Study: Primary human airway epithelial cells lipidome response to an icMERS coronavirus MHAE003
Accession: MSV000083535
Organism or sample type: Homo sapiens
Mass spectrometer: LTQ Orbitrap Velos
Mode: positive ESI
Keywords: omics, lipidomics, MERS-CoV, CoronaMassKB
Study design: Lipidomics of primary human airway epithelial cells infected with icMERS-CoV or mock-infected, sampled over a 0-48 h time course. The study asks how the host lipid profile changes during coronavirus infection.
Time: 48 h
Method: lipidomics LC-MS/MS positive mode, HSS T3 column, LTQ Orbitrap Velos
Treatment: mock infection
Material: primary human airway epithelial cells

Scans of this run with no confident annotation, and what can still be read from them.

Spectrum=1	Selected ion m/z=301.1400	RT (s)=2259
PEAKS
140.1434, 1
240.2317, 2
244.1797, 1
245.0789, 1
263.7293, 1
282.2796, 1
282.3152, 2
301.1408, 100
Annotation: Best ion formula, uncertain: C16H22NaO4+. Another ion of the same compound would help confirm this.

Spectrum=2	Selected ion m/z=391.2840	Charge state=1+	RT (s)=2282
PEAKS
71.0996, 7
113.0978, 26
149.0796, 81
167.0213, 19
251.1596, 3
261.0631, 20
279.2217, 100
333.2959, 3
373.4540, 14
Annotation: Best ion formula, uncertain: C24H39O4+. A better scan would help confirm this. Much of the strong signal is not assigned to this ion.

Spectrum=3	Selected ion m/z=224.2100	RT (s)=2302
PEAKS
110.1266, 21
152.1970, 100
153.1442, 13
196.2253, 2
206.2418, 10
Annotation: Best ion formula, uncertain: C13H26N3+. A better scan would help confirm this. Much of the strong signal is not assigned to this ion.

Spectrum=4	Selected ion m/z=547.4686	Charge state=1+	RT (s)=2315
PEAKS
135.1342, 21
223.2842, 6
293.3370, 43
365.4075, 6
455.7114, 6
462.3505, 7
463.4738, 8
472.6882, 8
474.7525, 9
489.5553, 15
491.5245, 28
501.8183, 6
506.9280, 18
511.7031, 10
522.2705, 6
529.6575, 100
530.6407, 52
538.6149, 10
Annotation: Ion formula C35H63O4+; adduct and structure open. A better scan would help confirm this.

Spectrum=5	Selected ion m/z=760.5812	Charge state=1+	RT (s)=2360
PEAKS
184.1364, 100
281.1506, 7 <C12H26O5P+>
282.2803, 3
283.1476, 4
429.3517, 2
431.3363, 3
503.3512, 3
504.3965, 5
505.3969, 12
522.5733, 10
575.7579, 10
619.7872, 8
675.5667, 3
742.7146, 15
743.6637, 7
Annotation: Best ion formula, uncertain: C42H83NO8P+. Class: Glycerophospholipids.

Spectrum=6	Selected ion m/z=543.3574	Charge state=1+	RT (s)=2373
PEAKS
225.0671, 6 <C11H14O3P+>
281.1299, 3
319.1093, 5 <C17H20O4P+>
375.1719, 37 <C21H28O4P+>
413.2246, 2
431.2342, 100 <C25H36O4P+>
487.2968, 16 <C29H44O4P+>
Annotation: Ion C33H52O4P+, likely [M+H]+ of C33H51O4P; structure open.
Structure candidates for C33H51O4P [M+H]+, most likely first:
- CCC(C)OP1(=O)Oc2c(cc(C(C)(C)C)cc2C(C)(C)C)Cc2cc(C(C)(C)C)cc(C(C)(C)C)c2O1 (14%)
- something else (86%)

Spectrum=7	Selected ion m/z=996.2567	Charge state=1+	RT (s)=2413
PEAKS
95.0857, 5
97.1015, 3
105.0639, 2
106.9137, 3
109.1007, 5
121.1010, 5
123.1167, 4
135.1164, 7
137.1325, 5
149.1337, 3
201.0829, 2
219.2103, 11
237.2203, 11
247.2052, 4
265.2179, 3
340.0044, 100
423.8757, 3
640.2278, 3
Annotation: Low-mass fragments fit 137.1325 C10H17+, 135.1164 C10H15+, 121.1010 C9H13+.

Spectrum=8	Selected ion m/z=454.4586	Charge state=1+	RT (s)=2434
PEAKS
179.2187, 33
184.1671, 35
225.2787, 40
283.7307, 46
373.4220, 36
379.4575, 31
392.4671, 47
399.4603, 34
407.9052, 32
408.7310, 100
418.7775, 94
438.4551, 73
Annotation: Best ion formula, uncertain: C29H60NO2+. A better scan would help confirm this. Much of the strong signal is not assigned to this ion.

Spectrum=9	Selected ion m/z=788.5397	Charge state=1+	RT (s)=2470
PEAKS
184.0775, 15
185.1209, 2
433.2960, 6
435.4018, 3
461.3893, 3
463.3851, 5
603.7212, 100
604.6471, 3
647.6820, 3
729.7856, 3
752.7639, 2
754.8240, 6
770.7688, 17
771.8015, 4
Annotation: Best ion formula, uncertain: C42H79NO10P+. A better scan would help confirm this. Much of the strong signal is not assigned to this ion.

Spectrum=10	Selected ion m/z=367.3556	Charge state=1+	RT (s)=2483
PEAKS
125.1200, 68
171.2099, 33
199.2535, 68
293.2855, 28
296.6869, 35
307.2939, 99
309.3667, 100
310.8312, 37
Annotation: Ion C24H47O2+, likely [M+H]+ of C24H46O2; structure open. Much of the strong signal is not assigned to this ion.

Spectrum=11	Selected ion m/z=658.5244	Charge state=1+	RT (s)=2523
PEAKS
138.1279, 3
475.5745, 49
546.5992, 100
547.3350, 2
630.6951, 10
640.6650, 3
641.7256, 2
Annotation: Reads as inorganic or metal-containing ion. A better scan would help confirm this.

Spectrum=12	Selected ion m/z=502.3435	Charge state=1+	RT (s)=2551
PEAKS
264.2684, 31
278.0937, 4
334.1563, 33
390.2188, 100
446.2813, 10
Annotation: Tentative formulas, best first: C30H49NO3P+ (100% of fragment height).

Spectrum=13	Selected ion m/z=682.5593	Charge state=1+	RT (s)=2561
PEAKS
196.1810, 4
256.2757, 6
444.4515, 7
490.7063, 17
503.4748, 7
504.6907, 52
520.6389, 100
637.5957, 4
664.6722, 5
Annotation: Ion formula C40H76NO7+; adduct and structure open. A better scan would help confirm this. Much of the strong signal is not assigned to this ion.

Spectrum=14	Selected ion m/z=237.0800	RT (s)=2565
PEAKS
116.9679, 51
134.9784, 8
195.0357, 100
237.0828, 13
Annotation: Probably not a sample metabolite as such: calcium adduct ion, CaC8H21O3S+.

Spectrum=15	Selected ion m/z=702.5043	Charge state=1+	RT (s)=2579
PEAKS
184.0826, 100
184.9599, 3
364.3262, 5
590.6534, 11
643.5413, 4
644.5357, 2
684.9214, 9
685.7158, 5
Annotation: Tentative formulas, best first: C38H73NO8P+ (50% of fragment height).

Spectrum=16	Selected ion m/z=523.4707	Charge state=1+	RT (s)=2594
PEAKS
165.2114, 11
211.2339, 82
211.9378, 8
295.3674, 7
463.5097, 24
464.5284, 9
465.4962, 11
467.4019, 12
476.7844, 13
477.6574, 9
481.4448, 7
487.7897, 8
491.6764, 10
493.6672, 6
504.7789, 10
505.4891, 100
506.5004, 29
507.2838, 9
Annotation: Ion formula C33H63O4+; adduct and structure open. A better scan would help confirm this.

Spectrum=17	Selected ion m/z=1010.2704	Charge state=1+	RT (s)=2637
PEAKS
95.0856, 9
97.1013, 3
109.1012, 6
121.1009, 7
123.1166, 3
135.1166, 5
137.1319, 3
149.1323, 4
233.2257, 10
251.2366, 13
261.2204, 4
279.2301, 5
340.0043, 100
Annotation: Low-mass fragments fit 135.1166 C10H15+, 121.1009 C9H13+, 109.1012 C8H13+, 95.0856 C7H11+.

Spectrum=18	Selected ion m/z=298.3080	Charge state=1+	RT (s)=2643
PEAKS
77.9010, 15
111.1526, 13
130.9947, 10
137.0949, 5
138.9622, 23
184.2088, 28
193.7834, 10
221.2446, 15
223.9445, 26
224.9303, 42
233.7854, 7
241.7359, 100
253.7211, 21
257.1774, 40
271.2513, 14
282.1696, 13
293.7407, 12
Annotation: Best ion formula, uncertain: C19H40NO+. A better scan would help confirm this. Much of the strong signal is not assigned to this ion.

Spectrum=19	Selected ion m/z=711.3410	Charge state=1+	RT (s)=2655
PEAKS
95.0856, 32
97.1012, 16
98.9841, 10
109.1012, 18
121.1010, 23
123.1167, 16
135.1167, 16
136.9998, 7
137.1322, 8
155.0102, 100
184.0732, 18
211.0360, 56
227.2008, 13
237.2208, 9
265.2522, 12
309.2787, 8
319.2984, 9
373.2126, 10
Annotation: Low-mass fragments fit 137.1322 C10H17+, 135.1167 C10H15+, 123.1167 C9H15+, 121.1010 C9H13+, 109.1012 C8H13+, 97.1012 C7H13+, 95.0856 C7H11+.

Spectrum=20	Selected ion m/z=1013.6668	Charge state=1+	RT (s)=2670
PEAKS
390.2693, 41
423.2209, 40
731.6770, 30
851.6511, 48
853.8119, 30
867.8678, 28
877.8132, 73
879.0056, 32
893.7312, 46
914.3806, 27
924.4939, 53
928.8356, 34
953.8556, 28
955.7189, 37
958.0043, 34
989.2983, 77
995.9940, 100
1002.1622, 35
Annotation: Best ion formula, uncertain: C50H97N2O18+. Another ion of the same compound would help confirm this. Much of the strong signal is not assigned to this ion.

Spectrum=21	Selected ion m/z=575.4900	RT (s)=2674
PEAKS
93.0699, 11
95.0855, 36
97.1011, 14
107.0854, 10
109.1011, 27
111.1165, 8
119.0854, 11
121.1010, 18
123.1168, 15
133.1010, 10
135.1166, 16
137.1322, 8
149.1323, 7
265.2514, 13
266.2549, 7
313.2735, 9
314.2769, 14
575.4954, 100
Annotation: Low-mass fragments fit 149.1323 C11H17+, 137.1322 C10H17+, 135.1166 C10H15+, 133.1010 C10H13+, 123.1168 C9H15+, 121.1010 C9H13+, 119.0854 C9H11+, 111.1165 C8H15+, 109.1011 C8H13+, 107.0854 C8H11+, 97.1011 C7H13+, 95.0855 C7H11+, 93.0699 C7H9+.

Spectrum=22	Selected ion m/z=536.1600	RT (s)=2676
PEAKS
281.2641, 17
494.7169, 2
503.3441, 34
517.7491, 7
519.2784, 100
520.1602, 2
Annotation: Reads as siloxane background ion. A better scan would help confirm this.

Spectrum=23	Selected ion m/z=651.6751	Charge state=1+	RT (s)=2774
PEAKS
107.0266, 2
119.1070, 3
121.0648, 14 <C8H9O+>
123.0780, 2
149.0959, 71 <C10H13O+>
150.9833, 3
159.0804, 5
177.0900, 5
184.0735, 14
227.2003, 18 <C14H27O2+>
253.1196, 3
286.9855, 3
307.1087, 5
326.3413, 100 <C21H44NO+>
335.2532, 2
347.1210, 3
363.1711, 13
376.3588, 3
Annotation: Best ion formula, uncertain: C42H87N2O2+.

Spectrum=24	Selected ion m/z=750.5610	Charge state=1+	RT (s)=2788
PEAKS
184.0970, 100 <C9H14NO3+>
361.3986, 3
390.4251, 11
391.4388, 3
567.6134, 6
609.6907, 6
691.6139, 29
692.6107, 2
731.8854, 2
732.7881, 8
Annotation: Probably PS O-34:0, C40H80NO9P, as [M+H]+. A better scan would help confirm this.

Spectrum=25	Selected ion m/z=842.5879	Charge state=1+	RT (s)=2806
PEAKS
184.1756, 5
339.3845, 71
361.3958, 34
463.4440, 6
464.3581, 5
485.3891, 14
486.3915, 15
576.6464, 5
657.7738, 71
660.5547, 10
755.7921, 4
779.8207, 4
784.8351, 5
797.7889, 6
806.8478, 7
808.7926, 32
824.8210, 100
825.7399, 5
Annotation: Ion formula C46H85NO10P+; adduct and structure open. A better scan would help confirm this. Much of the strong signal is not assigned to this ion.
